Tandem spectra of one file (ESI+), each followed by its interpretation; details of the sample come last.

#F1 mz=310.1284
strong (>30%): 69.070 [C5H9+] 167.993 [C7H6NS2+]
medium (5-30%): 83.086 [C6H11+] 292.118 [C16H22NS2+]
weak (<5%): 55.055 57.071 109.101 168.997
-> Likely formula C16H23NOS2 ([M+H]+, ion C16H24NOS2+). Class: Benzothiazoles. Retention time: 36.0 min.

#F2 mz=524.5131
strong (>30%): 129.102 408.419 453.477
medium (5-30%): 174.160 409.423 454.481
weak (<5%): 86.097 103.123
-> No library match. Formula candidates: C32H66N3O2+, score 0.55. If right, neutral C32H65N3O2, [M+H]+. Under C32H66N3O2+: peaks explained: 453.477 C29H61N2O+, 408.419 C27H54NO+, 174.160 C8H20N3O+, 129.102 C6H13N2O+, 86.097 C5H12N+. Retention time: 31.4 min.

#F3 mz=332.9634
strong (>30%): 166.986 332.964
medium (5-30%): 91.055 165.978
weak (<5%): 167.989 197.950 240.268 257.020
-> The ion at 166.986 would be the monomer if this is a proton-bound dimer. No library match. Formula candidates: C7H8N2NaO8P2+, score 0.09. By mass alone: 91.055 C7H7+. Retention time: 36.9 min.

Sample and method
Source given for the study: environmental samples
Method: carboxylic derivatization
Dataset: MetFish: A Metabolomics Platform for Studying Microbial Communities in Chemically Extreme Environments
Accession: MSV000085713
